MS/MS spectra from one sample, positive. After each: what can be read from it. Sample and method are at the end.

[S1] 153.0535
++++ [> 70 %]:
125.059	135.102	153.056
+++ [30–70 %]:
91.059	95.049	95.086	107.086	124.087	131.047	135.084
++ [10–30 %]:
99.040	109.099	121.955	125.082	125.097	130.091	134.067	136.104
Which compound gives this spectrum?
Ion formula probably C8H9O3+. This scan alone may not settle the call. Some main peaks are unassigned, so the spectrum may be mixed. RT = 0.9 min

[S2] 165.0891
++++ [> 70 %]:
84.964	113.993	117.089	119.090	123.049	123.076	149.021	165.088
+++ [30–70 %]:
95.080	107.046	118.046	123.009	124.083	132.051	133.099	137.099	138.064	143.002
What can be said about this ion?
Composition C8H14NaO2+; not identified further. Another ion of the same compound would help confirm this. Some main peaks are unassigned, so the spectrum may be mixed. RT = 1.7 min

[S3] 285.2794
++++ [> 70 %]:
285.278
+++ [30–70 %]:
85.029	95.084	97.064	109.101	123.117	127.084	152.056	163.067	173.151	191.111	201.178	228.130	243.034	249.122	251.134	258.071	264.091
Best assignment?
Ion formula probably C18H37O2+. Some main peaks are unassigned, so the spectrum may be mixed. RT = 1.4 min

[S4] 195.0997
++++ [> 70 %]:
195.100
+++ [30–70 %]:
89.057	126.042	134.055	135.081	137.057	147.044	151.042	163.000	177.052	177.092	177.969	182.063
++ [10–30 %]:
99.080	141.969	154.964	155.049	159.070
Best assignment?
Ion formula probably C9H16NaO3+. Another ion of the same compound would help confirm this. Some main peaks are unassigned, so the spectrum may be mixed. RT = 1.0 min

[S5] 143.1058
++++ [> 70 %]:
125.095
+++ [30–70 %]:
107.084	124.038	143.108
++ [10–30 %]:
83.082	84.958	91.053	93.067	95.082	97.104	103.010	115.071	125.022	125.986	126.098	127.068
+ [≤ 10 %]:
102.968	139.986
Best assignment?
Likely formula C8H14O2 ([M+H]+, ion C8H15O2+). RT = 0.8 min

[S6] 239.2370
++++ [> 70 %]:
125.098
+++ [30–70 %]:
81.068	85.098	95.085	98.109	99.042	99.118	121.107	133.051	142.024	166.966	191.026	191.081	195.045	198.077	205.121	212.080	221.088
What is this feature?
Ion formula probably C16H31O+. Some main peaks are unassigned, so the spectrum may be mixed. RT = 1.5 min

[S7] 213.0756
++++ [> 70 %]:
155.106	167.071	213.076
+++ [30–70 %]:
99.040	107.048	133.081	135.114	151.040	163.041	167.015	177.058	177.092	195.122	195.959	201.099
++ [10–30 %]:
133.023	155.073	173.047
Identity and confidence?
Ion formula probably C10H13O5+. Some main peaks are unassigned, so the spectrum may be mixed. RT = 1.3 min

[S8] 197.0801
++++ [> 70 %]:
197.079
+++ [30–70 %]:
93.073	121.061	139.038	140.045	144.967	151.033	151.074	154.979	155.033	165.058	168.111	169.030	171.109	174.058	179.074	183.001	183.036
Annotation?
Ion formula probably C10H13O4+. Some main peaks are unassigned, so the spectrum may be mixed. RT = 0.9 min

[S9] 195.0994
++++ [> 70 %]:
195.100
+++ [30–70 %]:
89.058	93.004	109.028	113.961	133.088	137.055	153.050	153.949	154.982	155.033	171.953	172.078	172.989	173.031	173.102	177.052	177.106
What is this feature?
Ion formula probably C9H16NaO3+. Another ion of the same compound would help confirm this. Some main peaks are unassigned, so the spectrum may be mixed. RT = 1.0 min

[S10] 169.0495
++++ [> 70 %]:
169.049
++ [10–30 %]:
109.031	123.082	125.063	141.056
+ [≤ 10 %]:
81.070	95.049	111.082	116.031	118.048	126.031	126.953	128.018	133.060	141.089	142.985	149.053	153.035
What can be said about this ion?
Ion formula probably C8H9O4+. RT = 1.2 min

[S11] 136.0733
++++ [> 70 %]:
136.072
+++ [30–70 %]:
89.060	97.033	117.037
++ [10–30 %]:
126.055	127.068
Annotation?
Ion formula probably C6H11NNaO+. Another ion of the same compound would help confirm this. RT = 1.6 min

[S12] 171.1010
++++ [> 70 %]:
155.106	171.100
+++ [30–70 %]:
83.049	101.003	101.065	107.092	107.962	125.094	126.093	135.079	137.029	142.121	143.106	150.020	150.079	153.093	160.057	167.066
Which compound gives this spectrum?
Ion formula probably C9H15O3+. Some main peaks are unassigned, so the spectrum may be mixed. RT = 0.9 min

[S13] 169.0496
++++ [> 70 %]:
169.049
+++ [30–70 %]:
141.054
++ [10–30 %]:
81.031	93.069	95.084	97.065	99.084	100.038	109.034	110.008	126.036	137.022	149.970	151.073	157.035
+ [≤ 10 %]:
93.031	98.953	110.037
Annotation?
Ion formula probably C8H9O4+. RT = 1.4 min

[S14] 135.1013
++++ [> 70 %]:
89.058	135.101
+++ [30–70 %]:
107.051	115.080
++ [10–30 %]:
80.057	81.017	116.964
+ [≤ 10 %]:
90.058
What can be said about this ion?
Ion formula probably C6H15O3+. RT = 1.4 min

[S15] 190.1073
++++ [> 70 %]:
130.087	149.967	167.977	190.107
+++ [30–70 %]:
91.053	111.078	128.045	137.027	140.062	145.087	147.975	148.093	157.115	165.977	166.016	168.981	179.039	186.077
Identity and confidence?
Ion formula probably C8H16NO4+. Some main peaks are unassigned, so the spectrum may be mixed. RT = 1.5 min

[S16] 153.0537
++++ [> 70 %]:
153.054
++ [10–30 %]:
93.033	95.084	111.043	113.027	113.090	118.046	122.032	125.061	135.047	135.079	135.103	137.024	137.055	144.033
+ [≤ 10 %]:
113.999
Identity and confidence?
Ion formula probably C8H9O3+. RT = 1.0 min

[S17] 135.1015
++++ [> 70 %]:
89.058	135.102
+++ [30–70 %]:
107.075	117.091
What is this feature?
Composition C6H15O3+; not identified further. RT = 1.5 min

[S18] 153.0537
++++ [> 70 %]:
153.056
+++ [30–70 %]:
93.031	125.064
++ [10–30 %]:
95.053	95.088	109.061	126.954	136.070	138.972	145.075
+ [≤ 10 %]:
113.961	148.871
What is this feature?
Ion formula probably C8H9O3+. This scan alone may not settle the call. RT = 1.7 min

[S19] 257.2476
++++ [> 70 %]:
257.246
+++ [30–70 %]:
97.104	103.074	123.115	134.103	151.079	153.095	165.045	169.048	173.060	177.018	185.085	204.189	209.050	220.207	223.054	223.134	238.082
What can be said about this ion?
Ion formula probably C16H33O2+. Some main peaks are unassigned, so the spectrum may be mixed. RT = 0.9 min

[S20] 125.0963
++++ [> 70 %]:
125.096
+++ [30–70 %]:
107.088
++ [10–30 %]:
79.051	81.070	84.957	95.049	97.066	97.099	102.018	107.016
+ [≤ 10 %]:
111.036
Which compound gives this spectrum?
Ion formula probably C8H13O+. RT = 1.5 min

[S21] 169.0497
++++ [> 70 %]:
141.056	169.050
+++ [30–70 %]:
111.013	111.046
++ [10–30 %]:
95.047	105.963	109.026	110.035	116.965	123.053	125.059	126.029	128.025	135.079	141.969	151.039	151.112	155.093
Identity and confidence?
Ion formula probably C8H9O4+. Some main peaks are unassigned, so the spectrum may be mixed. RT = 1.4 min

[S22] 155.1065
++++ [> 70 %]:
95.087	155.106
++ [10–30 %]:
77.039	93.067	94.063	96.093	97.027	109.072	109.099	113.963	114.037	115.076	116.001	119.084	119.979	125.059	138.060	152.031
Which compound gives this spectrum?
Composition C9H15O2+; not identified further. Some main peaks are unassigned, so the spectrum may be mixed. RT = 1.7 min

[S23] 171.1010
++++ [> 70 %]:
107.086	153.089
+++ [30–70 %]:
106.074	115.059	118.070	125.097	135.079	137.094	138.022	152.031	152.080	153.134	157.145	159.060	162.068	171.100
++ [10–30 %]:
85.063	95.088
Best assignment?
Ion formula probably C9H15O3+. Some main peaks are unassigned, so the spectrum may be mixed. RT = 1.3 min

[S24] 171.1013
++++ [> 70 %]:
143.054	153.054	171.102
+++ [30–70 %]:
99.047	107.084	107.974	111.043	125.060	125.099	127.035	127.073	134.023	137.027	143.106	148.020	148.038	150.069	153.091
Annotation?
Ion formula probably C9H15O3+. Some main peaks are unassigned, so the spectrum may be mixed. RT = 1.5 min

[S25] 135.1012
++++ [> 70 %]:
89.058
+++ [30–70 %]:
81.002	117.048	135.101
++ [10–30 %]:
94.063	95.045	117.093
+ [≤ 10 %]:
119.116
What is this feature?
Likely formula C6H14O3 ([M+H]+, ion C6H15O3+). RT = 1.3 min

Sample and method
Source given for the study: environmental samples
MS platform: maXis
Study design: MS/MS data were collected from surfaces inside houses along a gradient of urbanization in the Amazon. Samples are from walls and floors in kitchens, bedrooms and living rooms of villages.
Sample metadata: material: house surface swab; setting: houses along an urbanization gradient, Amazon
Data set: Amazon urbanization - housing analysis
